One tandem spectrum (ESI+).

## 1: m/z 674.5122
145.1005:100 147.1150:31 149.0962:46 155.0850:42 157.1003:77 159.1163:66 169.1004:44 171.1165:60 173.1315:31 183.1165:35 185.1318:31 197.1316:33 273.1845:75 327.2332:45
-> Ranked ion formulas (unconfirmed): C37H73NO7P+ (90% of fragment height). The first would be C37H72NO7P as [M+H]+. Assuming C37H73NO7P+: peaks explained: 273.1845 C18H25O2+, 197.1316 C15H17+, 183.1165 C14H15+, 155.0850 C12H11+, 149.0962 C10H13O+. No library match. Retention time: 385 s.

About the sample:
Acquired on: maXis
Run type: standard
Material: synthetic acyl ester mixture with fatty acid C22:5
Method: LC-MS/MS, maXis Q-ToF, positive mode
Project: Synthetic mixtures of acyl esters
